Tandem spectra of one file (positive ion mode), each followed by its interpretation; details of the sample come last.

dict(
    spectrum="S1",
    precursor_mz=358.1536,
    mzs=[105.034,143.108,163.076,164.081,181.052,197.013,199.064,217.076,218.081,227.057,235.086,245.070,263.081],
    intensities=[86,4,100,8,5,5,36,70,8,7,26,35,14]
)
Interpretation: No confident formula. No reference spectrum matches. Elutes at 1.1 min.

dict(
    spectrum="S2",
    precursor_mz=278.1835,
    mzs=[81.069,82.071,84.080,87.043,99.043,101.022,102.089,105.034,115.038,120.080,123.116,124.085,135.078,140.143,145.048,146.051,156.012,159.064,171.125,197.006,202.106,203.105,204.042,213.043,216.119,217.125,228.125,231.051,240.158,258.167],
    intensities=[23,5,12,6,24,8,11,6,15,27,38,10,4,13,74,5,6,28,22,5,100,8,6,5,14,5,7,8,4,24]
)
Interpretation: Best ion formula, uncertain: C15H24N3O2+. A better scan would help confirm this. Some main peaks are unassigned, so the spectrum may be mixed. Elutes at 3.0 min.

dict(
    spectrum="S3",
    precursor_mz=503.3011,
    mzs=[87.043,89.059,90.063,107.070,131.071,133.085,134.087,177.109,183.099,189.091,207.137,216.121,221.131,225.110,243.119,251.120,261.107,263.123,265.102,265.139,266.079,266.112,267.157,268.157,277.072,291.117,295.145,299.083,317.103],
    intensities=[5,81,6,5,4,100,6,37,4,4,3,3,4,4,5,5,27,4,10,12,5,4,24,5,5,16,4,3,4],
    assignment=["C4H7O2+","C4H9O2+","","C4H11O3+","C6H11O3+","C6H13O3+","","","","C12H13O2+","","","C17H17+","","C19H15+","","","","","","","","C15H23O4+","","","","","",""]
)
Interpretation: [M+H]+ of C22H46O12, probably undecaethylene glycol, OCCOCCOCCOCCOCCOCCOCCOCCOCCOCCOCCO. Class: Organooxygen compounds. A better scan would help confirm this. Elutes at 3.2 min.
Candidates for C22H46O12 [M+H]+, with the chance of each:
0.77 undecaethylene glycol, OCCOCCOCCOCCOCCOCCOCCOCCOCCOCCOCCO
0.23 not listed

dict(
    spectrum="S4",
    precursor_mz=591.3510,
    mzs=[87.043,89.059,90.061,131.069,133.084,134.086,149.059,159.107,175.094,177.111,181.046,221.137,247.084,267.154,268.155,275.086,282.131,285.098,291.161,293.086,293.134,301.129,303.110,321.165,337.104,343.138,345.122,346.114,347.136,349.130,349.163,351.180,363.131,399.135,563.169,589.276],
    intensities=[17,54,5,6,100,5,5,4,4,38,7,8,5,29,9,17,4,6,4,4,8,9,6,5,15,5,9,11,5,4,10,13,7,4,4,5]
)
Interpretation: [M+H]+ of C26H54O14, probably HO-PEG13-OH, OCCOCCOCCOCCOCCOCCOCCOCCOCCOCCOCCOCCOCCO. Some main peaks are unassigned, so the spectrum may be mixed. Elutes at 3.4 min.

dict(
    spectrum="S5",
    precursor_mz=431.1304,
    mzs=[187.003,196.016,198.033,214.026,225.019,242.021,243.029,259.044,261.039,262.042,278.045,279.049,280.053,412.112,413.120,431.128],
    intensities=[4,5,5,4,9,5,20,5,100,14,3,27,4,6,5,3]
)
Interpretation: Reads as iron adduct ion (FeC18H31O8+). Elutes at 3.5 min.

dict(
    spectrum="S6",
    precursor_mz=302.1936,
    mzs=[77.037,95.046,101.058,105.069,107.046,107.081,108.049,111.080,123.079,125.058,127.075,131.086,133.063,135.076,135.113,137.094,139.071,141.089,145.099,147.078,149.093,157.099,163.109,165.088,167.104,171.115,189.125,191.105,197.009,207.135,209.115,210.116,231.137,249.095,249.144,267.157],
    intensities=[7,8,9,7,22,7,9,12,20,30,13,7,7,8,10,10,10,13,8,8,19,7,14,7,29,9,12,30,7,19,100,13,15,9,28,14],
    assignment=["","","C5H9O2+","C8H9+","","","","C7H11O+","C8H11O+","","C7H11O2+","C10H11+","C9H9O+","","","C9H13O+","","","","","","","","","","","","C12H15O2+","","","C12H17O3+ loss of C3H11NO2","","C15H19O2+ loss of H9NO3","","","C15H23O4+ loss of H2O + NH3"]
)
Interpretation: Ion C15H28NO5+, likely [M+NH4]+ of C15H24O5; structure open. A better scan would help confirm this. Elutes at 3.6 min.

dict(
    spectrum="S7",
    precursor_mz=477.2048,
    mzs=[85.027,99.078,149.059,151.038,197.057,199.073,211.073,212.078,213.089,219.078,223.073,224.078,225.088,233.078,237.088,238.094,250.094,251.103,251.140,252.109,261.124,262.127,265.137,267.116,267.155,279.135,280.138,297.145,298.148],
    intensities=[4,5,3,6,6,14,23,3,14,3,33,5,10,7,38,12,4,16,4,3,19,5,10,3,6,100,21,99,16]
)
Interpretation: Neutral losses: C6H12O6 to 297.145. Ranked ion formulas (unconfirmed): C20H33N2O11+, score 0.08. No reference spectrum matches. Elutes at 3.8 min.

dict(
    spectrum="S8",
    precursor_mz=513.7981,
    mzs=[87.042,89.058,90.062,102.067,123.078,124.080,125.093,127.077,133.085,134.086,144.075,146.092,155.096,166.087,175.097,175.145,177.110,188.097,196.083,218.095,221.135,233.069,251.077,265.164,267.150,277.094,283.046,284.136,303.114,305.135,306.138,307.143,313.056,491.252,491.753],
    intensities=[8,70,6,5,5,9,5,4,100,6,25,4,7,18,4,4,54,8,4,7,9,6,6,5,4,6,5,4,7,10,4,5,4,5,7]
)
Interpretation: Fragments with one fitting formula: 144.075 C5H10N3O2+, 89.058 C4H9O2+, 87.042 C4H7O2+. Commonly read as 89.058 (polyethylene glycol unit), though other structures fit. No confident formula. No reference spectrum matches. Elutes at 3.9 min.

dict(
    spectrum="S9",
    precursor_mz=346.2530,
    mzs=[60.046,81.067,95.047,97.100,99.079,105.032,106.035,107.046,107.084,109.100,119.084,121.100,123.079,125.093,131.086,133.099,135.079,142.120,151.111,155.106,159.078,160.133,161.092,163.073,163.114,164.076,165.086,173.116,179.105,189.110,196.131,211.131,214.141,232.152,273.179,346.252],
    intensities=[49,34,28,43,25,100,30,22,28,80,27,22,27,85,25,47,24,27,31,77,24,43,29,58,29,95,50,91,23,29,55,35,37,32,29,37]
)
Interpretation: Fragments with one fitting formula: 97.100 C7H13+, 60.046 C2H6NO+. No confident formula. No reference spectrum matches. Elutes at 4.1 min.

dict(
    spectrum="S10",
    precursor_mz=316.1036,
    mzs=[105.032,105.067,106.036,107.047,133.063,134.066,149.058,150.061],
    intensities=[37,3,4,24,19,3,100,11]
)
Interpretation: No confident formula. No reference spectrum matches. Elutes at 4.1 min.

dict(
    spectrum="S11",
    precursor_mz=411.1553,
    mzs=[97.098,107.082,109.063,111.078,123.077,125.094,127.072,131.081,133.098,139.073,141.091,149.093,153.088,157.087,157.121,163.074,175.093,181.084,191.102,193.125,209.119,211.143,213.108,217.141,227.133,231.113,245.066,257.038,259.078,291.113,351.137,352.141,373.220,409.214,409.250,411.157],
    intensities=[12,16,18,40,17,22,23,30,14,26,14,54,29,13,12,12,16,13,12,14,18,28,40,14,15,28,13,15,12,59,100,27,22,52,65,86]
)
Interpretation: Neutral losses: C2H4O2 to 351.137. No confident formula. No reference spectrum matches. Elutes at 4.4 min.

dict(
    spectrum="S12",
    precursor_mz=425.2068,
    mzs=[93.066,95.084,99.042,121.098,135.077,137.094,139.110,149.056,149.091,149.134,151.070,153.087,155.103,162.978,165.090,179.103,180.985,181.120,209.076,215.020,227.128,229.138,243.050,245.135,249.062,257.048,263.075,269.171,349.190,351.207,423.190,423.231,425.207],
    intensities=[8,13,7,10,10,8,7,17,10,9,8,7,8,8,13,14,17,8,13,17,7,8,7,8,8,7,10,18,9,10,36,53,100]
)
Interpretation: Neutral losses: C2H2O3 to 351.207. Fragments with one fitting formula: 149.134 C11H17+. No confident formula. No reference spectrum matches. Elutes at 4.4 min.

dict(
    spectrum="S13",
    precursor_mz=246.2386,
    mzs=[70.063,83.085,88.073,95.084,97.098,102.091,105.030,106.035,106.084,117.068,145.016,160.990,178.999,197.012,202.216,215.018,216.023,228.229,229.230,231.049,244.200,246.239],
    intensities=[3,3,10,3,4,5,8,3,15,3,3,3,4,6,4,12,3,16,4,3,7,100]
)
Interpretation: Neutral losses: H2O to 228.229. No confident formula. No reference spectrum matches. Elutes at 4.6 min.

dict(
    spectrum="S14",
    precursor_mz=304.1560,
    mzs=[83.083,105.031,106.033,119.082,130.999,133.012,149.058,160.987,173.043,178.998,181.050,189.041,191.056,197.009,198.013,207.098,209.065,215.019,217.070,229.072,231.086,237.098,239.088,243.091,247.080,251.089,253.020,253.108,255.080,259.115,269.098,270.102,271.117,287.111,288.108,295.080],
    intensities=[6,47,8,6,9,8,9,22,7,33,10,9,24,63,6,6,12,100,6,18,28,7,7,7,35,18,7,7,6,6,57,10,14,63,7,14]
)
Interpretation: Reads as calcium adduct ion (CaC16H26NO2+). Elutes at 4.7 min.

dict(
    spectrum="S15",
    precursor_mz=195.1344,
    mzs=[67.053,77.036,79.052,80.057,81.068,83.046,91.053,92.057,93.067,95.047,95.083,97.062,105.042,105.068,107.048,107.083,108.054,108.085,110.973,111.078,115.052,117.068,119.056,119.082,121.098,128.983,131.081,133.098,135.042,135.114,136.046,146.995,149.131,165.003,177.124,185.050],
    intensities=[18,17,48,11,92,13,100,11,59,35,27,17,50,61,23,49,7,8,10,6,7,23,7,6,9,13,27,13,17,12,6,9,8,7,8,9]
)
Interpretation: Neutral losses: C2H4O2 to 135.114. Ranked ion formulas (unconfirmed): C7H19N2O4+, score 0.31. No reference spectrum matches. Elutes at 4.7 min.

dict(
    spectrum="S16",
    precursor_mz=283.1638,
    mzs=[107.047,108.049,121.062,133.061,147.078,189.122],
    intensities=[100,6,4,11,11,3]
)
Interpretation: Ranked ion formulas (unconfirmed): C14H23N2O4+, score 0.27. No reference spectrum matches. Elutes at 4.8 min.

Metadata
Species: Homo sapiens
Acquired on: maXis
Preparation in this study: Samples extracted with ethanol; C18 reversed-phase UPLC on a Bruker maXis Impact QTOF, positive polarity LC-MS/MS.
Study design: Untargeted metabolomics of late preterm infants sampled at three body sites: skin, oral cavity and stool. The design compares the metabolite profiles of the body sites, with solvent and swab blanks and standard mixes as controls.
Sample: material: oral cavity swab; method: C18 RP-UPLC maXis Impact positive mode; clinical group: healthy late preterm infant
